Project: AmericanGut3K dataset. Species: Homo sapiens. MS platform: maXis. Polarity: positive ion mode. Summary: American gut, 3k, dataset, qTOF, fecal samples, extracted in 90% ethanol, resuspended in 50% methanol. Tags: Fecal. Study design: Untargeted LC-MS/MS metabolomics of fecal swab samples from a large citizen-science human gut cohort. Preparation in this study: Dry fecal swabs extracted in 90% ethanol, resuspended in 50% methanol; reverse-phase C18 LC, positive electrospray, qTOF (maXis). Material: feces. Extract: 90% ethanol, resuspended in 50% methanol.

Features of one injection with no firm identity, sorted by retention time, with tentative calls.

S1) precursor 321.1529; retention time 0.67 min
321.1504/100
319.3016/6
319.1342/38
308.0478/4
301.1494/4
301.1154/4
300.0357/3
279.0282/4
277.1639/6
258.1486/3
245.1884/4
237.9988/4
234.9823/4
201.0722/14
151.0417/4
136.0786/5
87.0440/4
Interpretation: Mass differences fit CO2 to 277.1639. Low-mass fragments fit 87.0440 C4H7O2+. Formula candidates: C18H25O3S+, score 0.09. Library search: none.

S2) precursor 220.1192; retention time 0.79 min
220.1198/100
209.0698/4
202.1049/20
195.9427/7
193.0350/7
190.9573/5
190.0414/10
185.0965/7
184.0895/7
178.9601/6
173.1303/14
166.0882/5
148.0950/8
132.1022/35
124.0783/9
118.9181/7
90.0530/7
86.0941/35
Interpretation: Mass differences fit 3 H2O to 166.0882. Low-mass fragments fit 132.1022 C6H14NO2+. No confident formula. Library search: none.

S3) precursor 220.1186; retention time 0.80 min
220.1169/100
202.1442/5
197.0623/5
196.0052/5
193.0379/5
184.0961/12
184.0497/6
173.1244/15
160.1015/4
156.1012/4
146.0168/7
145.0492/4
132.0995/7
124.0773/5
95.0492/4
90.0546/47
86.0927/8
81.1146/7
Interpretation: Mass differences fit 2 H2O to 184.0961. [M+H]+ of C9H17NO5; best candidate, uncertain: pantothenic acid, CC(C)(CO)C(O)C(=O)NCCC(=O)O.

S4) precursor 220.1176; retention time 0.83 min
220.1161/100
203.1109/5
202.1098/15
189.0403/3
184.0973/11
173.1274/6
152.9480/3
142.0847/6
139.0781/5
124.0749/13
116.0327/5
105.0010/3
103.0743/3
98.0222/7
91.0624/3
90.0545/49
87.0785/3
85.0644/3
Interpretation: Mass differences fit 2 H2O to 184.0973. Likely pantothenic acid, CC(C)(CO)C(O)C(=O)NCCC(=O)O (C9H17NO5, [M+H]+). Likely class: Organooxygen compounds. This scan alone may not settle the call.
Possible structures for C9H17NO5 [M+H]+ (probability): pantothenic acid, CC(C)(CO)C(O)C(=O)NCCC(=O)O: 87% | other: 13%

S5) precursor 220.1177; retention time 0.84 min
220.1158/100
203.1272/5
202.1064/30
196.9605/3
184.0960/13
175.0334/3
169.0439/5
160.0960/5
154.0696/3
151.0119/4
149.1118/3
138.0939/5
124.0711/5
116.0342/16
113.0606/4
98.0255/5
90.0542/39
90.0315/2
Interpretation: Mass differences fit H2O to 202.1064, 2 H2O to 184.0960, C2H4O2 to 160.0960. Likely pantothenic acid, CC(C)(CO)C(O)C(=O)NCCC(=O)O (C9H17NO5, [M+H]+). Likely class: Organooxygen compounds. This scan alone may not settle the call.
Possible structures for C9H17NO5 [M+H]+ (probability): pantothenic acid, CC(C)(CO)C(O)C(=O)NCCC(=O)O: 87% | other: 13%

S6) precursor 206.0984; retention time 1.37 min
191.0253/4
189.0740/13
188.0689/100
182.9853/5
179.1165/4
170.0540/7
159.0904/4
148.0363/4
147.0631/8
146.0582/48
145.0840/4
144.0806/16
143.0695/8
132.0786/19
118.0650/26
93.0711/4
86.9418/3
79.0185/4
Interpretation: Low-mass fragments fit 144.0806 C10H10N+, 118.0650 C8H8N+. No confident formula. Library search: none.

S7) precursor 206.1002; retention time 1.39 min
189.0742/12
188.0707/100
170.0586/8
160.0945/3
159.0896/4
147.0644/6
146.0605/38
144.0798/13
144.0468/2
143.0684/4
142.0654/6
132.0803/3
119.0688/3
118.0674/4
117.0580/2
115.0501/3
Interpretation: Low-mass fragments fit 144.0798 C10H10N+. No confident formula. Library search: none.

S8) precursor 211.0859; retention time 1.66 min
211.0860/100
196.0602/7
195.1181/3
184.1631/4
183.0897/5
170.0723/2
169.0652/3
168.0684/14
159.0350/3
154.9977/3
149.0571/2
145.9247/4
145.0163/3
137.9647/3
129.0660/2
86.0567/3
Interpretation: Mass differences fit CO to 183.0897. Likely formula C13H10N2O ([M+H]+, ion C13H11N2O+).

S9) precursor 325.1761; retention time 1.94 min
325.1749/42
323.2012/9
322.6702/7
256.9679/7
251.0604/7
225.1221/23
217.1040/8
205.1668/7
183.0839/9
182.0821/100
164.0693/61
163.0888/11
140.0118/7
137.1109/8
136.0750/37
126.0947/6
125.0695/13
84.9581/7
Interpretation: Ion formula probably C16H25N2O5+.

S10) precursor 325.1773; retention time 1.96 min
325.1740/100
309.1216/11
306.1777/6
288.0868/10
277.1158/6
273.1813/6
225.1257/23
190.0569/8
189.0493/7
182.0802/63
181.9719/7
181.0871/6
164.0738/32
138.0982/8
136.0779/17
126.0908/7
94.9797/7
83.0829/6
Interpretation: Ion formula probably C16H25N2O5+. This scan alone may not settle the call.

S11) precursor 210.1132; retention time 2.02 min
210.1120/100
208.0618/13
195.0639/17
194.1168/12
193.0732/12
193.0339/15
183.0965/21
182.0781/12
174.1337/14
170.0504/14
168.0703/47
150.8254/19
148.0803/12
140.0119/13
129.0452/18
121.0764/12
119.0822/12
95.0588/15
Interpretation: Ion formula probably C11H16NO3+. This scan alone may not settle the call. Some main peaks are unassigned, so the spectrum may be mixed.

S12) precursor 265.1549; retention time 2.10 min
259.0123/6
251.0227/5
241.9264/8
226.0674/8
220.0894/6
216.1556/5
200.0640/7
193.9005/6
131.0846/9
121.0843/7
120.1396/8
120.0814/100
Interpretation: Likely formula C14H20N2O3 ([M+H]+, ion C14H21N2O3+). Likely class: Carboxylic acids and derivatives.
Possible structures for C14H20N2O3 [M+H]+ (probability): Phenylalanylvaline, CC(C)C(NC(=O)C(N)Cc1ccccc1)C(=O)O: 29% | other: 71%

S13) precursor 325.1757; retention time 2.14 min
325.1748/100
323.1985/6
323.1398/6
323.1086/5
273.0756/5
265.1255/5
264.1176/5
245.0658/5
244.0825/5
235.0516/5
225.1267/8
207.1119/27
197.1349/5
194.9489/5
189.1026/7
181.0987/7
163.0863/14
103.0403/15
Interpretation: Ion formula probably C16H25N2O5+. This scan alone may not settle the call.

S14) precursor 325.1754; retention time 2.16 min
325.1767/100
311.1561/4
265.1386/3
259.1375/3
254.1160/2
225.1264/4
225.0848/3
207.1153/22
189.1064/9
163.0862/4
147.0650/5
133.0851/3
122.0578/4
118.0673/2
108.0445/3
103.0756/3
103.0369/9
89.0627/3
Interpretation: Ion formula probably C16H25N2O5+. This scan alone may not settle the call.

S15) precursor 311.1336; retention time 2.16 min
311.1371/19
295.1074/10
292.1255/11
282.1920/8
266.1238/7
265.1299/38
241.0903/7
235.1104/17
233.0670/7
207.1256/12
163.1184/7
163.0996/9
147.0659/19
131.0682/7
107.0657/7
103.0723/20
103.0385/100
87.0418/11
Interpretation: Ion formula probably C12H23O9+.
